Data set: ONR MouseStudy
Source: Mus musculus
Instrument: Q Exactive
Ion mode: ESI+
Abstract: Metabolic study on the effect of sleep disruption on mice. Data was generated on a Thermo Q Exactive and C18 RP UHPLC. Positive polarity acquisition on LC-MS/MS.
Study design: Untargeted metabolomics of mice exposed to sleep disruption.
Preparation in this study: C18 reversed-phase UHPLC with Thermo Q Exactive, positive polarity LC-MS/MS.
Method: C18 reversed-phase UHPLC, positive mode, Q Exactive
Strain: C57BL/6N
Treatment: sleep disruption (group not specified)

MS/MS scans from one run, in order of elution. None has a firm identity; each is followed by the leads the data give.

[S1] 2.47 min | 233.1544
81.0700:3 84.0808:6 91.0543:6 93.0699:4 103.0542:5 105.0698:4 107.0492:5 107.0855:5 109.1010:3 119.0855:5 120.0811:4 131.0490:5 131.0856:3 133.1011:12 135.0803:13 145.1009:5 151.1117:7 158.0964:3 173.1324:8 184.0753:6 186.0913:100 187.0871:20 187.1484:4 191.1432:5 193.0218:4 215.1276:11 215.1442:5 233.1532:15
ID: Ion formula C15H21O2+; adduct and structure open. Some main peaks are unassigned, so the spectrum may be mixed.

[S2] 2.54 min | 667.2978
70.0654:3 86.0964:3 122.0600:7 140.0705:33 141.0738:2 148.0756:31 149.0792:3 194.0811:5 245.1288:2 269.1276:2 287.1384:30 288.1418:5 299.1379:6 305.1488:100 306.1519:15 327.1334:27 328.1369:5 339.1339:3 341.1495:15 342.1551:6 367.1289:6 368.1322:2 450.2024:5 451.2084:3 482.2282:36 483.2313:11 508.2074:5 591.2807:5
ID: Likely formula C34H42N4O10 ([M+H]+, ion C34H43N4O10+). Estimated probability 0.76.
Peak formulas, by exact mass: m/z 122.0600 C7H8NO+ | m/z 140.0705 C7H10NO2+ | m/z 148.0756 C9H10NO+ | m/z 194.0811 C10H12NO3+ | m/z 287.1384 C16H19N2O3+ | m/z 299.1379 C17H19N2O3+ | m/z 305.1488 C16H21N2O4+ | m/z 327.1334 C18H19N2O4+ | m/z 341.1495 C19H21N2O4+ | m/z 367.1289 C20H19N2O5+ | m/z 450.2024 C25H28N3O5+ | m/z 482.2282 C26H32N3O6+ | m/z 508.2074 C27H30N3O7+ | m/z 591.2807 C32H39N4O7+ (C2H4O3 lost)
Chance of each structure for C34H42N4O10 [M+H]+: COC(=O)C1C(=O)c2c([nH]c(CC3NC(=O)C(C)=C3CCO)c2C)C1c1[nH]c(CC2NC(=O)C(C(O)CO)=C2C)c(C)c1CCC(=O)O (in silico): 7% | Cc1c(C=O)[nH]c(Cc2[nH]c3c(c2C)C(=O)C(C(=O)O)C3c2[nH]c(CC3NC(=O)C(C(O)CO)C3C)c(C)c2CCC(=O)O)c1CCO (in silico): 3% | none of these: 90%

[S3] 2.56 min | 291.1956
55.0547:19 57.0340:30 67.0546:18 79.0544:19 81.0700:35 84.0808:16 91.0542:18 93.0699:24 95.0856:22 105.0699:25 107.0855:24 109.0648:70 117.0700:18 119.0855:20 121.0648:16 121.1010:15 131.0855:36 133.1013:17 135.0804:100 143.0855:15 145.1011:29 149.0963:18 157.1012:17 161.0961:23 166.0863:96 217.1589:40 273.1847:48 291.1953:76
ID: Losses from the precursor: H2O to 273.1847. Low-mass fragments fit 157.1012 C12H13+, 149.0963 C10H13O+, 145.1011 C11H13+, 143.0855 C11H11+, 135.0804 C9H11O+, 131.0855 C10H11+, 121.0648 C8H9O+, 119.0855 C9H11+, 117.0700 C9H9+, 109.0648 C7H9O+, 107.0855 C8H11+, 105.0699 C8H9+, 95.0856 C7H11+, 93.0699 C7H9+, 91.0542 C7H7+, 84.0808 C5H10N+, 81.0700 C6H9+, 79.0544 C6H7+, 67.0546 C5H7+, 57.0340 C3H5O+, 55.0547 C4H7+.

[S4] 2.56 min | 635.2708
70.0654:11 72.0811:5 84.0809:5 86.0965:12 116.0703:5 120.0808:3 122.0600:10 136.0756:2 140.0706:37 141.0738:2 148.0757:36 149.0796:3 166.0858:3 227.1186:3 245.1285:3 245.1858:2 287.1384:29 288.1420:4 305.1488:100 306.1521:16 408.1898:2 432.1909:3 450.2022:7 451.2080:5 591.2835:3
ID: Likely formula C33H38N4O9 ([M+H]+, ion C33H39N4O9+). A better scan would help confirm this. Estimated probability 0.84.
Peak formulas, by exact mass: m/z 70.0654 C4H8N+ | m/z 72.0811 C4H10N+ | m/z 84.0809 C5H10N+ | m/z 86.0965 C5H12N+ | m/z 116.0703 C5H10NO2+ | m/z 122.0600 C7H8NO+ | m/z 140.0706 C7H10NO2+ | m/z 148.0757 C9H10NO+ | m/z 287.1384 C16H19N2O3+ | m/z 305.1488 C16H21N2O4+ | m/z 450.2022 C25H28N3O5+ | m/z 451.2080 C22H31N2O8+

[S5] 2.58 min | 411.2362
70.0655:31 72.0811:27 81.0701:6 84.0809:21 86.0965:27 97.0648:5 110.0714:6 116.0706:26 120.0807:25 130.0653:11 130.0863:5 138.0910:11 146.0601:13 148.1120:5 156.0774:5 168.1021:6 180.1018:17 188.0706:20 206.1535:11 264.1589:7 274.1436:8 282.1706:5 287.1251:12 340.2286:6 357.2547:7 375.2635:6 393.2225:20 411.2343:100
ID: Low-mass fragments fit 148.1120 C10H14N+, 130.0863 C6H12NO2+, 130.0653 C9H8N+, 120.0807 C8H10N+, 116.0706 C5H10NO2+, 97.0648 C6H9O+, 86.0965 C5H12N+, 84.0809 C5H10N+, 81.0701 C6H9+, 72.0811 C4H10N+, 70.0655 C4H8N+.

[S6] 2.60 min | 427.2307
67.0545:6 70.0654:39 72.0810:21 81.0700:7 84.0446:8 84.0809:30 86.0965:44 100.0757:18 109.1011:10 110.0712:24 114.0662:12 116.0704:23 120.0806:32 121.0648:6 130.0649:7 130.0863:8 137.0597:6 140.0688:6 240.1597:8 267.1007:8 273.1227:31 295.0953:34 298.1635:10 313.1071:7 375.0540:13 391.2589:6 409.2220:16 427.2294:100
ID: Losses from the precursor: H2O to 409.2220. Low-mass fragments fit 130.0863 C6H12NO2+, 130.0649 C9H8N+, 121.0648 C8H9O+, 120.0806 C8H10N+, 116.0704 C5H10NO2+, 114.0662 C4H8N3O+, 110.0712 C5H8N3+, 109.1011 C8H13+, 100.0757 C5H10NO+, 86.0965 C5H12N+, 84.0809 C5H10N+, 84.0446 C4H6NO+, 81.0700 C6H9+, 72.0810 C4H10N+, 70.0654 C4H8N+, 67.0545 C5H7+.

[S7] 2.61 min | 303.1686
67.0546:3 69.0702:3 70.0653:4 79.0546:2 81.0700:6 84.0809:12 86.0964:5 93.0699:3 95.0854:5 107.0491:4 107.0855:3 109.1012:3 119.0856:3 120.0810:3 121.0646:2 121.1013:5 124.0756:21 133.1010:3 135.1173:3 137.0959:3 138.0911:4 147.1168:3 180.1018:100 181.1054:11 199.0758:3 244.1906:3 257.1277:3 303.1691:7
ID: Tentative composition C17H23N2O3+. Estimated probability 0.53.
Peak formulas, by exact mass: m/z 81.0700 C6H9+ | m/z 84.0809 C5H10N+ | m/z 86.0964 C5H12N+ | m/z 95.0854 C7H11+ | m/z 124.0756 C7H10NO+ | m/z 180.1018 C10H14NO2+ | m/z 303.1691 C17H23N2O3+ precursor

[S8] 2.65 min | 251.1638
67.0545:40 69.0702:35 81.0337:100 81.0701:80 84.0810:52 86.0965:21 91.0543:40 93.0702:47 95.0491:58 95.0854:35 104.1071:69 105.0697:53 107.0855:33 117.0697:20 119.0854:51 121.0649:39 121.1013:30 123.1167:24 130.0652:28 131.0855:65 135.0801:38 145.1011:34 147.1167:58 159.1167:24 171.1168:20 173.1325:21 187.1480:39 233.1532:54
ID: Losses from the precursor: H2O to 233.1532, CH2O2 + H2O to 187.1480. Low-mass fragments fit 173.1325 C13H17+, 159.1167 C12H15+, 147.1167 C11H15+, 145.1011 C11H13+, 131.0855 C10H11+, 123.1167 C9H15+, 121.0649 C8H9O+, 119.0854 C9H11+, 117.0697 C9H9+, 107.0855 C8H11+, 105.0697 C8H9+, 104.1071 C5H14NO+, 95.0854 C7H11+, 95.0491 C6H7O+, 93.0702 C7H9+, 91.0543 C7H7+, 86.0965 C5H12N+, 84.0810 C5H10N+, 81.0701 C6H9+, 81.0337 C5H5O+, 69.0702 C5H9+, 67.0545 C5H7+.

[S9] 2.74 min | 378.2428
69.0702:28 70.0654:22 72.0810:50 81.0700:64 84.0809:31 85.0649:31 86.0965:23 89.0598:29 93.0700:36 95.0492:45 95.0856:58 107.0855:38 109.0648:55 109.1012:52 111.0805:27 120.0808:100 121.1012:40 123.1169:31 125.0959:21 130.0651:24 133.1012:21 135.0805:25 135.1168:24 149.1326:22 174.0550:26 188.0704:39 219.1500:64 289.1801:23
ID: Low-mass fragments fit 149.1326 C11H17+, 135.1168 C10H15+, 135.0805 C9H11O+, 130.0651 C9H8N+, 123.1169 C9H15+, 120.0808 C8H10N+, 111.0805 C7H11O+, 109.1012 C8H13+, 109.0648 C7H9O+, 107.0855 C8H11+, 95.0856 C7H11+, 95.0492 C6H7O+, 93.0700 C7H9+, 89.0598 C4H9O2+, 86.0965 C5H12N+, 85.0649 C5H9O+, 84.0809 C5H10N+, 81.0700 C6H9+, 72.0810 C4H10N+, 70.0654 C4H8N+, 69.0702 C5H9+.

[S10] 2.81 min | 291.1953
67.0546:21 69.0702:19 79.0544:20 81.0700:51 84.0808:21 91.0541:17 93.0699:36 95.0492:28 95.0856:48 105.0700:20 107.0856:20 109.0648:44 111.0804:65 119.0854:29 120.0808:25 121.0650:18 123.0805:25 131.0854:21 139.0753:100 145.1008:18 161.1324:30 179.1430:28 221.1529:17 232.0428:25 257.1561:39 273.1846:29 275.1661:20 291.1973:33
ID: Losses from the precursor: H2O to 273.1846. Low-mass fragments fit 161.1324 C12H17+, 145.1008 C11H13+, 131.0854 C10H11+, 123.0805 C8H11O+, 121.0650 C8H9O+, 119.0854 C9H11+, 111.0804 C7H11O+, 109.0648 C7H9O+, 107.0856 C8H11+, 105.0700 C8H9+, 95.0856 C7H11+, 95.0492 C6H7O+, 93.0699 C7H9+, 91.0541 C7H7+, 84.0808 C5H10N+, 81.0700 C6H9+, 79.0544 C6H7+, 69.0702 C5H9+, 67.0546 C5H7+.

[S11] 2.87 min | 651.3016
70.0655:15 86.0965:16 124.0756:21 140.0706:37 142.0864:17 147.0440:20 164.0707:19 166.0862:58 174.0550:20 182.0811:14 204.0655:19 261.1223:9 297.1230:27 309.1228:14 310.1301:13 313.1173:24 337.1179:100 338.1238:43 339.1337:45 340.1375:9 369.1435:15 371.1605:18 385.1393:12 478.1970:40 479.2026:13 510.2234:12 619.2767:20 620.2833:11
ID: Likely formula C34H42N4O9 ([M+H]+, ion C34H43N4O9+). Estimated probability 0.88.
Peak formulas, by exact mass: m/z 70.0655 C4H8N+ | m/z 86.0965 C5H12N+ | m/z 124.0756 C7H10NO+ | m/z 140.0706 C7H10NO2+ | m/z 142.0864 C7H12NO2+ | m/z 147.0440 C9H7O2+ | m/z 164.0707 C9H10NO2+ | m/z 166.0862 C9H12NO2+ | m/z 174.0550 C10H8NO2+ | m/z 182.0811 C9H12NO3+ | m/z 204.0655 C11H10NO3+ | m/z 261.1223 C14H17N2O3+ | m/z 297.1230 C17H17N2O3+ | m/z 309.1228 C18H17N2O3+ | m/z 310.1301 C15H20NO6+ | m/z 313.1173 C17H17N2O4+ | m/z 337.1179 C19H17N2O4+ | m/z 339.1337 C19H19N2O4+ | m/z 369.1435 C20H21N2O5+ | m/z 371.1605 C20H23N2O5+ | m/z 385.1393 C20H21N2O6+ | m/z 478.1970 C26H28N3O6+ | m/z 510.2234 C27H32N3O7+ | m/z 619.2767 C33H39N4O8+ (CH4O lost) | m/z 620.2833 C33H40N4O8+•

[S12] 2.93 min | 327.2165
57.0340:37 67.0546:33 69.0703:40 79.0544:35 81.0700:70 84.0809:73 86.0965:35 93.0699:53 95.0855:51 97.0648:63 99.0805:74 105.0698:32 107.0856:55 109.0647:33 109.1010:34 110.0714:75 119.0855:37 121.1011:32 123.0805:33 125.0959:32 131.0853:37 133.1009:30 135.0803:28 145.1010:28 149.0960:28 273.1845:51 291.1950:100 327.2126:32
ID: Losses from the precursor: 2 H2O to 291.1950, 3 H2O to 273.1845. Low-mass fragments fit 123.0805 C8H11O+, 119.0855 C9H11+, 109.1010 C8H13+, 107.0856 C8H11+, 105.0698 C8H9+, 99.0805 C6H11O+, 97.0648 C6H9O+, 95.0855 C7H11+, 93.0699 C7H9+, 86.0965 C5H12N+, 84.0809 C5H10N+, 81.0700 C6H9+, 79.0544 C6H7+, 69.0703 C5H9+, 67.0546 C5H7+, 57.0340 C3H5O+.

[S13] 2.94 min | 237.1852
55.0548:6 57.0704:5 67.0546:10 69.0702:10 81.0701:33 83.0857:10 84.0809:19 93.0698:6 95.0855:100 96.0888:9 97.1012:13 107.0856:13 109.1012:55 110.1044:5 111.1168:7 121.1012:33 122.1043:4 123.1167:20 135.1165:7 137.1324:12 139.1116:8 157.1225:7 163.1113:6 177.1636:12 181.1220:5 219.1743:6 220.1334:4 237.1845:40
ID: Losses from the precursor: C2H4O2 to 177.1636. Low-mass fragments fit 157.1225 C9H17O2+, 137.1324 C10H17+, 135.1165 C10H15+, 123.1167 C9H15+, 111.1168 C8H15+, 109.1012 C8H13+, 107.0856 C8H11+, 97.1012 C7H13+, 95.0855 C7H11+, 93.0698 C7H9+, 83.0857 C6H11+, 81.0701 C6H9+, 69.0702 C5H9+, 67.0546 C5H7+, 55.0548 C4H7+.

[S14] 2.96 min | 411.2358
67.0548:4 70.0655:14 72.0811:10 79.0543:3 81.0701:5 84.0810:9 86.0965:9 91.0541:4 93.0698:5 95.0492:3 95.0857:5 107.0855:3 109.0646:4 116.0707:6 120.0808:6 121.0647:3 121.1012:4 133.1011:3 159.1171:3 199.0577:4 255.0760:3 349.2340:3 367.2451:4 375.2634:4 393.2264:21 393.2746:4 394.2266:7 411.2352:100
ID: Losses from the precursor: H2O to 393.2264, CO2 to 367.2451. Low-mass fragments fit 159.1171 C12H15+, 120.0808 C8H10N+, 116.0707 C5H10NO2+, 107.0855 C8H11+, 95.0857 C7H11+, 95.0492 C6H7O+, 93.0698 C7H9+, 91.0541 C7H7+, 86.0965 C5H12N+, 84.0810 C5H10N+, 81.0701 C6H9+, 79.0543 C6H7+, 72.0811 C4H10N+, 70.0655 C4H8N+, 67.0548 C5H7+.

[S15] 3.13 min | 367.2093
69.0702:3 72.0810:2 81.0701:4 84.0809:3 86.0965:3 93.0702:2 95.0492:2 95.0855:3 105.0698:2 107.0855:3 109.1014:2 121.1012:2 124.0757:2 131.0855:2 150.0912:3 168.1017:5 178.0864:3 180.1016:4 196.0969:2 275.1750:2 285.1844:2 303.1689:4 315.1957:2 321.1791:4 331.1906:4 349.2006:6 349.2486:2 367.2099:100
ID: Low-mass fragments fit 131.0855 C10H11+, 124.0757 C7H10NO+, 109.1014 C8H13+, 107.0855 C8H11+, 105.0698 C8H9+, 95.0855 C7H11+, 95.0492 C6H7O+, 93.0702 C7H9+, 86.0965 C5H12N+, 84.0809 C5H10N+, 81.0701 C6H9+, 72.0810 C4H10N+, 69.0702 C5H9+.

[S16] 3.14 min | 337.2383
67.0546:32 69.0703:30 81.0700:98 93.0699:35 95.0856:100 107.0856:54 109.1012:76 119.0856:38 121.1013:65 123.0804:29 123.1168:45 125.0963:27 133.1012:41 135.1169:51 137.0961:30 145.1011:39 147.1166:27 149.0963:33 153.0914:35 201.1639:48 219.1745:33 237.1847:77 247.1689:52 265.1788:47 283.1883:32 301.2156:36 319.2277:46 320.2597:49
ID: Losses from the precursor: H2O to 319.2277. Low-mass fragments fit 149.0963 C10H13O+, 147.1166 C11H15+, 145.1011 C11H13+, 137.0961 C9H13O+, 135.1169 C10H15+, 125.0963 C8H13O+, 123.1168 C9H15+, 123.0804 C8H11O+, 119.0856 C9H11+, 109.1012 C8H13+, 107.0856 C8H11+, 95.0856 C7H11+, 93.0699 C7H9+, 81.0700 C6H9+, 69.0703 C5H9+, 67.0546 C5H7+.

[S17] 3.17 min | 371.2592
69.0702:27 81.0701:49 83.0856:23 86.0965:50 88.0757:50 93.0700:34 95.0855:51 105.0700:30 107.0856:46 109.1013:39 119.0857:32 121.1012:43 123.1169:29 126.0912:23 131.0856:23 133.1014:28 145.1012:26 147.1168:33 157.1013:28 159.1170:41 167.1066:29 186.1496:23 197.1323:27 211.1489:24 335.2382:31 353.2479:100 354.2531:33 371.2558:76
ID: Losses from the precursor: H2O to 353.2479, 2 H2O to 335.2382. Low-mass fragments fit 159.1170 C12H15+, 157.1013 C12H13+, 147.1168 C11H15+, 145.1012 C11H13+, 131.0856 C10H11+, 123.1169 C9H15+, 119.0857 C9H11+, 109.1013 C8H13+, 107.0856 C8H11+, 105.0700 C8H9+, 95.0855 C7H11+, 93.0700 C7H9+, 88.0757 C4H10NO+, 86.0965 C5H12N+, 83.0856 C6H11+, 81.0701 C6H9+, 69.0702 C5H9+.

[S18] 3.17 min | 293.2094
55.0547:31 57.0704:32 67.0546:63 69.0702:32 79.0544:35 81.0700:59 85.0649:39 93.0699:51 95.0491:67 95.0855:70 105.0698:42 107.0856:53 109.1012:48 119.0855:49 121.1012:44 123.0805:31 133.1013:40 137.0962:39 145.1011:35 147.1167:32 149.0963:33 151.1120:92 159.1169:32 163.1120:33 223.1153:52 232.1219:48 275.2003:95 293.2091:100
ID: Low-mass fragments fit 159.1169 C12H15+, 151.1120 C10H15O+, 147.1167 C11H15+, 145.1011 C11H13+, 137.0962 C9H13O+, 123.0805 C8H11O+, 119.0855 C9H11+, 109.1012 C8H13+, 107.0856 C8H11+, 105.0698 C8H9+, 95.0855 C7H11+, 95.0491 C6H7O+, 93.0699 C7H9+, 85.0649 C5H9O+, 81.0700 C6H9+, 79.0544 C6H7+, 69.0702 C5H9+, 67.0546 C5H7+, 57.0704 C4H9+, 55.0547 C4H7+.

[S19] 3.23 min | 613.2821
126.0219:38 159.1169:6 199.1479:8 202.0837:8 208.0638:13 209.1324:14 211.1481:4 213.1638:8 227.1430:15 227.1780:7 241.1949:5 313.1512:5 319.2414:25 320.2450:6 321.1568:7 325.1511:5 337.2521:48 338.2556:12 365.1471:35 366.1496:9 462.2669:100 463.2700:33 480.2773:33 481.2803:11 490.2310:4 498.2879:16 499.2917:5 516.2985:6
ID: [M+NH4]+ of C26H45NO10S2; a weak lead is 3-Sulfocholyltaurine, CC(CCC(=O)NCCS(=O)(=O)O)C1CCC2C3C(O)CC4CC(OS(=O)(=O)O)CCC4(C)C3CC(O)C12C or something close to it. Likely class: Steroids and steroid derivatives. Estimated probability 0.52.
Peak formulas, by exact mass: m/z 126.0219 C2H8NO3S+ | m/z 159.1169 C12H15+ | m/z 199.1479 C15H19+ | m/z 208.0638 C7H14NO4S+ | m/z 211.1481 C16H19+ | m/z 213.1638 C16H21+ | m/z 227.1430 C16H19O+ | m/z 241.1949 C18H25+ | m/z 313.1512 C13H29O4S2+ | m/z 325.1511 C14H29O4S2+ | m/z 490.2310 C23H40NO6S2+ | m/z 516.2985 C26H46NO7S+ (H3NO3S lost)
Chance of each structure for C26H45NO10S2 [M+NH4]+: 3-Sulfocholyltaurine, CC(CCC(=O)NCCS(=O)(=O)O)C1CCC2C3C(O)CC4CC(OS(=O)(=O)O)CCC4(C)C3CC(O)C12C: 28% | CC(CCC(=O)NCCS(=O)(=O)O)C1CCC2C3C(OS(=O)(=O)O)CC4CC(O)CCC4(C)C3CC(O)C12C: 14% | CC(CCC(=O)NCCS(=O)(=O)O)C1CCC2C3C(O)CC4CC(O)CCC4(C)C3CC(OS(=O)(=O)O)C12C (in silico): 3% | none of these: 55%
